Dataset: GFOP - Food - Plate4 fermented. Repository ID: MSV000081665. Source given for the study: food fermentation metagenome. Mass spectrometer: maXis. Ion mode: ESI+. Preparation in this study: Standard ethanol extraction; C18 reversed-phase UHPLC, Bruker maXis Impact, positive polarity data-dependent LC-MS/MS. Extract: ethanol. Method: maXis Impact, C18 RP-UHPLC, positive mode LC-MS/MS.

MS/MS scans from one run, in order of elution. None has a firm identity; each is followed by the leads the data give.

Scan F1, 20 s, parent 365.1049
84.0468 (9), 109.0280 (4, C6H5O2+), 127.0357 (6, C4H8NaO3+), 129.0676 (6), 130.0498 (14), 138.0544 (26), 139.0579 (4), 160.0368 (4), 174.0321 (5), 185.0404 (12, C6H10NaO5+ (C6H12O6 lost)), 191.0378 (7), 203.0523 (55, C6H12NaO6+ (C6H10O5 lost)), 204.0557 (9), 205.0498 (4, C11H9O4+ (CH13NaO7 lost)), 217.0679 (6, C7H14NaO6+ (C5H8O5 lost)), 269.1123 (4), 347.0978 (4), 365.1063 (100, C12H22NaO11+ precursor)
Result: Likely formula C12H22O11 ([M+Na]+, ion C12H22NaO11+).

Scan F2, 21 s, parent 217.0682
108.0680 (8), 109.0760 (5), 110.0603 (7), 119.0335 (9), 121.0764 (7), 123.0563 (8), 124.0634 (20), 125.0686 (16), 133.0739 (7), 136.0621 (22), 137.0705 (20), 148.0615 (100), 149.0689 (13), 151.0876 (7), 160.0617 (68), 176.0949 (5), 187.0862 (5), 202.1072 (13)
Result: Small ions: 110.0603 C6H8NO+, 109.0760 C6H9N2+.

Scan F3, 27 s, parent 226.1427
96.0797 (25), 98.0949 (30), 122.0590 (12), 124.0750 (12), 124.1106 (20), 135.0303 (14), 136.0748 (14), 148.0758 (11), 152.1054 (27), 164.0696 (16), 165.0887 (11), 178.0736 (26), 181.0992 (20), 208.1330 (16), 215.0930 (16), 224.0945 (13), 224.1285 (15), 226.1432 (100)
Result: Tentative composition C12H20NO3+. The call may need more than this one scan.

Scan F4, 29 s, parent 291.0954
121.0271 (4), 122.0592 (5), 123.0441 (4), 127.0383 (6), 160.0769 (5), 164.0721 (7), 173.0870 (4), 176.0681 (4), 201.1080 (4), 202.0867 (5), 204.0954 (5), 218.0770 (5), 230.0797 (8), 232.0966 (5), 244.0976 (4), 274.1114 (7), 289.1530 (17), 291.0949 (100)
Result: Small ions: 123.0441 C7H7O2+.

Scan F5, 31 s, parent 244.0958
108.0435 (76, C6H6NO+ (C8H8O2 lost)), 109.0492 (11), 122.0567 (16), 123.0433 (77, C7H7O2+ (C7H7NO lost)), 124.0428 (12), 125.0699 (11), 126.0545 (13, C6H8NO2+ (C8H6O lost)), 133.0740 (11), 135.0896 (12), 147.0893 (22), 152.0710 (13, C8H10NO2+ (C6H4O lost)), 159.0914 (11), 164.0699 (10, C9H10NO2+ (C5H4O lost)), 181.0956 (19), 189.1026 (12), 202.0888 (10), 207.1077 (10), 244.0973 (100, C14H14NO3+ precursor)
Result: Likely formula C14H13NO3 ([M+H]+, ion C14H14NO3+).

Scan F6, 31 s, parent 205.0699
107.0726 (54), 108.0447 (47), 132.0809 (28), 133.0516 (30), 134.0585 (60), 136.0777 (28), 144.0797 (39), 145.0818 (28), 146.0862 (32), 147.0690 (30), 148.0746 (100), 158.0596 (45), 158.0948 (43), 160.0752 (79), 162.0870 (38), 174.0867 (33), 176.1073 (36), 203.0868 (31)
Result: Small ions: 108.0447 C6H6NO+.

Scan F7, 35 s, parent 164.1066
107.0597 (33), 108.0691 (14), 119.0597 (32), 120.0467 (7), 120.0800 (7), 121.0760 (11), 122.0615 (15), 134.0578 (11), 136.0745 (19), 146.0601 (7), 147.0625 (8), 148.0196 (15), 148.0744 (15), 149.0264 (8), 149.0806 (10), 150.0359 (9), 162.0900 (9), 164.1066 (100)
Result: Likely formula C10H13NO ([M+H]+, ion C10H14NO+).

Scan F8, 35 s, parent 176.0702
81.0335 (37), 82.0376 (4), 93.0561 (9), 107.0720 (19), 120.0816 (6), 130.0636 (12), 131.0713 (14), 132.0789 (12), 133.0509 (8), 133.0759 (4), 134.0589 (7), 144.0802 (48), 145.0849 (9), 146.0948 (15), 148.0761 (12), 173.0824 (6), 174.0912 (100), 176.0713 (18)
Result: Tentative composition C10H10NO2+.

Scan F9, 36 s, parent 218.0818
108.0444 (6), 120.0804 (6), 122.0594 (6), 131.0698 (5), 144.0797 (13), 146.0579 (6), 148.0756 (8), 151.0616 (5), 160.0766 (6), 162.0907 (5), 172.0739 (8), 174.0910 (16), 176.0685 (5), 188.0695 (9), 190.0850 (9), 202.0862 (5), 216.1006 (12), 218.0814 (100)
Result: Likely formula C12H11NO3 ([M+H]+, ion C12H12NO3+).

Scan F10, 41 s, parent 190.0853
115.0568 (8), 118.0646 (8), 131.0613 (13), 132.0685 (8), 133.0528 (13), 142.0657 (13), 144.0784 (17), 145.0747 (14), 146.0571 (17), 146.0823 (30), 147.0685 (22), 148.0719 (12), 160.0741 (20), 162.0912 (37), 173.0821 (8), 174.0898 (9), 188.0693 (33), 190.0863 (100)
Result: Likely formula C11H11NO2 ([M+H]+, ion C11H12NO2+).

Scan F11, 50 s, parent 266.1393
106.0295 (3), 123.0427 (5, C7H7O2+ (C7H13NO2 lost)), 124.0394 (6, C6H6NO2+ (C8H14O2 lost)), 135.0438 (15, C8H7O2+ (C6H13NO2 lost)), 145.0260 (13), 160.0785 (3), 162.0503 (3), 163.0380 (84, C9H7O3+ (C5H13NO lost)), 164.0418 (12), 165.0522 (3), 178.0880 (4), 207.0650 (100, C11H11O4+ (C3H9N lost)), 208.0665 (11), 209.0708 (4), 218.1230 (4), 264.0792 (4), 264.1243 (3), 264.1609 (6)
Result: Tentatively Caffeoylcholine, C[N+](C)(C)CCOC(=O)C=Cc1ccc(O)c(O)c1 (C14H20NO4, [M]+). Class: Cinnamic acids and derivatives.
Candidates for C14H20NO4 [M]+, with the chance of each: Caffeoylcholine, C[N+](C)(C)CCOC(=O)C=Cc1ccc(O)c(O)c1 0.68 | other 0.32

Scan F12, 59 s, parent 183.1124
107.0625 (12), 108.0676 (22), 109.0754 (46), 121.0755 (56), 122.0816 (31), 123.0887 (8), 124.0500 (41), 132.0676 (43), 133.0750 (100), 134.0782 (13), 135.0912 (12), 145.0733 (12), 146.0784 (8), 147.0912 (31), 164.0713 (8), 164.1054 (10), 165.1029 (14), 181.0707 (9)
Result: Ranked ion formulas (unconfirmed): C9H15N2O2+ (score 0.83, explains 49%). Top candidate: [M+H]+ of C9H14N2O2. If C9H15N2O2+: fragments: 147.0912 C9H11N2+, 135.0912 C8H11N2+, 133.0750 C8H9N2+, 121.0755 C7H9N2+, 109.0754 C6H9N2+. Neutral losses: 2 H2O to 147.0912.

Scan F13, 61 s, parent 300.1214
108.0432 (4, C6H6NO+ (C9H13NaO3 lost)), 124.0358 (4, C4H7NNaO2+ (C11H12O2 lost)), 132.0823 (5), 150.0903 (5, C9H12NO+ (C6H7NaO3 lost)), 152.1020 (4), 163.0369 (10, C7H8NaO3+ (C8H11NO lost)), 174.0960 (7), 242.0817 (7), 244.0976 (18, C14H14NO3+ (CH5NaO lost)), 256.1001 (4), 282.1146 (4), 298.1454 (7), 300.1219 (100, C15H19NNaO4+ precursor)
Result: Tentative composition C15H19NNaO4+. Another ion of the same compound would help confirm this.

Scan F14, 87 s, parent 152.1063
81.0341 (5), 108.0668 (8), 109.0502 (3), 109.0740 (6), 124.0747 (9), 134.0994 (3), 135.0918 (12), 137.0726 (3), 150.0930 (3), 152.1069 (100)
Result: Tentative composition C9H14NO+. A better scan would help confirm this.

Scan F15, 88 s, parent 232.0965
108.0431 (4, C6H6NO+ (C7H8O2 lost)), 131.0485 (6, C9H7O+ (C4H7NO2 lost)), 138.0556 (6, C7H8NO2+ (C6H6O lost)), 144.0763 (4), 151.0621 (10, C8H9NO2+•), 160.0719 (7), 175.0601 (6), 187.0961 (4), 188.0671 (11), 188.1062 (4, C12H14NO+ (CO2 lost)), 189.0760 (7), 190.0853 (4, C11H12NO2+ (C2H2O lost)), 204.0994 (4), 216.0639 (10, C12H10NO3+ (CH4 lost)), 217.0719 (27, C12H11NO3+•), 230.0777 (5), 230.1153 (11), 232.0961 (100, C13H14NO3+ precursor)
Result: Likely formula C13H13NO3 ([M+H]+, ion C13H14NO3+).

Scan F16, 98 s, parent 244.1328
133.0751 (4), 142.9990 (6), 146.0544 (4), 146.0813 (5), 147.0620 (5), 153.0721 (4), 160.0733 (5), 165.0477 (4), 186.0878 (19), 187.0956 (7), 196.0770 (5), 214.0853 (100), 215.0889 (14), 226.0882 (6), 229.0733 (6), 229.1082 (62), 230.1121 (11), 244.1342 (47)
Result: Ranked ion formulas (unconfirmed): C15H18NO2+ (score 0.29, explains 29%).

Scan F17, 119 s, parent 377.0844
135.0444 (5, C8H7O2+ (piece *C=Cc1ccc(O)c(O)c1)), 138.0544 (4), 163.0380 (35, C9H7O3+ caffeoyl acylium), 164.0437 (5), 179.0296 (4, C7H8NaO4+ (C9H10O5 lost)), 185.0180 (7), 195.0867 (28), 197.0405 (5, C7H10NaO5+ (C9H8O4 lost)), 215.0506 (21, C7H12NaO6+ (C9H6O3 lost)), 359.0677 (8), 377.0835 (100, C16H18NaO9+ precursor)
Result: Likely Chlorogenic Acid, O=C(C=Cc1ccc(O)c(O)c1)OC1CC(O)(C(=O)O)CC(O)C1O (C16H18O9, [M+Na]+).
Candidates for C16H18O9 [M+Na]+, with the chance of each: Chlorogenic Acid, O=C(C=Cc1ccc(O)c(O)c1)OC1CC(O)(C(=O)O)CC(O)C1O 0.71 | Cryptochlorogenic acid, O=C(C=Cc1ccc(O)c(O)c1)OC1C(O)CC(O)(C(=O)O)CC1O 0.11 | other 0.18

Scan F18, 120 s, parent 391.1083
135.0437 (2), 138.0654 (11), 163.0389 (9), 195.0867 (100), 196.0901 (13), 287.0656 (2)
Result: Ranked ion formulas (unconfirmed): C17H19N4O5S+ (score 0.10, explains 100%).

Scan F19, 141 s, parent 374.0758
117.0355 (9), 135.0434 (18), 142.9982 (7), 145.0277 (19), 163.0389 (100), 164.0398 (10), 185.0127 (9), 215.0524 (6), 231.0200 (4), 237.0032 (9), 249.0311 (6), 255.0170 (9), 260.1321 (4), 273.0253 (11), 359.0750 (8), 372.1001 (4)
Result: Ranked ion formulas (unconfirmed): C15H15F3N3O3S+ (score 0.76, explains 87%). Top candidate: [M+H]+ of C15H14F3N3O3S. If C15H15F3N3O3S+: peaks explained: 135.0434 C8H7O2+, 117.0355 C5H9OS+.

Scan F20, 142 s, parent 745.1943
163.0375 (12, C9H7O3+), 177.0545 (12, C10H9O3+), 178.0585 (4), 197.0405 (7, C7H10NaO5+), 199.0363 (10, C10H8NaO3+), 215.0514 (12, C7H12NaO6+), 373.0894 (5), 377.0843 (44), 378.0871 (6), 391.1005 (100), 392.1028 (19), 393.0370 (4), 393.1148 (4), 411.0615 (4, C10H19O17+), 412.0667 (3), 429.0744 (14, C19H18NaO10+), 573.0893 (4, C26H21O15+ (C7H17NaO3 lost)), 729.1315 (3)
Result: Likely formula C33H38O18 ([M+Na]+, ion C33H38NaO18+). Class: Organooxygen compounds.

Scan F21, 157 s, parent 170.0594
141.0567 (39, C10H7N+•), 142.0624 (23), 170.0595 (100, C11H8NO+ precursor)
Result: Tentative composition C11H8NO+.

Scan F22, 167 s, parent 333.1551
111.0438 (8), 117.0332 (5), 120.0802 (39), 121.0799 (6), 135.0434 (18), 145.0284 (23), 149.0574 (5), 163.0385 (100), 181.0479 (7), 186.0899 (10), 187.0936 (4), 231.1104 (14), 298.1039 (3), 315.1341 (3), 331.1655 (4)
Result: Ranked ion formulas (unconfirmed): C16H21N4O4+ (score 0.53, explains 88%). Top candidate: [M+H]+ of C16H20N4O4. If C16H21N4O4+: fragment formulas: 231.1104 C13H15N2O2+, 186.0899 C12H12NO+, 181.0479 C9H9O4+, 163.0385 C9H7O3+, 145.0284 C9H5O2+, 135.0434 C8H7O2+, 120.0802 C8H10N+, 117.0332 C8H5O+, 111.0438 C6H7O2+.

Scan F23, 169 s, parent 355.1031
111.0423 (11), 122.0596 (6), 135.0441 (12, C8H7O2+), 145.0273 (13, C9H5O2+), 163.0390 (100, C9H7O3+ (C7H12O6 lost)), 164.0432 (8), 181.0499 (11, C9H9O4+ (C7H10O5 lost)), 294.1104 (8), 336.1192 (8), 353.1181 (6)
Result: Tentatively Chlorogenic Acid, O=C(C=Cc1ccc(O)c(O)c1)OC1CC(O)(C(=O)O)CC(O)C1O (C16H18O9, [M+H]+). Class: Cinnamic acids and derivatives.
Candidates for C16H18O9 [M+H]+, with the chance of each: Chlorogenic Acid, O=C(C=Cc1ccc(O)c(O)c1)OC1CC(O)(C(=O)O)CC(O)C1O 0.62 | Cryptochlorogenic acid, O=C(C=Cc1ccc(O)c(O)c1)OC1C(O)CC(O)(C(=O)O)CC1O 0.04 | other 0.34

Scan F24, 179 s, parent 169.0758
107.0605 (1), 110.0605 (1), 115.0532 (19, C9H7+ (C2H2N2 lost)), 116.0557 (2), 137.1064 (1), 140.0497 (1, C10H6N+ (CH3N lost)), 141.0565 (2), 142.0646 (7, C10H8N+ (HCN lost)), 143.0686 (1), 149.1048 (1), 169.0754 (100, C11H9N2+ precursor)
Result: Tentatively Norharman, c1ccc2c(c1)[nH]c1cnccc12 (C11H8N2, [M+H]+). Class: Indoles and derivatives.
Candidates for C11H8N2 [M+H]+, with the chance of each: Norharman, c1ccc2c(c1)[nH]c1cnccc12 0.57 | 5-Carboline, c1ccc2c(c1)[nH]c1ccncc12 0.05 | other 0.38

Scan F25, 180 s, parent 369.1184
117.0327 (6, C8H5O+), 135.0432 (14, C8H7O2+), 136.0438 (2), 145.0269 (15, C9H5O2+), 146.0298 (2), 163.0383 (100, C9H7O3+), 164.0433 (6), 177.0538 (3), 367.1633 (2)
Result: Likely formula C17H20O9 ([M+H]+, ion C17H21O9+).
Candidates for C17H20O9 [M+H]+, with the chance of each: Methyl chlorogenate, COC(=O)C1(O)CC(O)C(O)C(OC(=O)C=Cc2ccc(O)c(O)c2)C1 0.30 | Methyl-4-O-caffeoylquinate, COC(=O)C1(O)CC(O)C(OC(=O)C=Cc2ccc(O)c(O)c2)C(O)C1 0.11 | 3-O-caffeoyl-1-methylquinic acid, COC1(C(=O)O)CC(O)C(O)C(OC(=O)C=Cc2ccc(O)c(O)c2)C1 0.07 | COC1(C(=O)O)CC(O)C(OC(=O)C=Cc2ccc(O)c(O)c2)C(O)C1 0.03 | COC1(C(=O)O)CCC(OC(=O)C=Cc2ccc(O)c(O)c2)C(O)C1O 0.03 | other 0.46
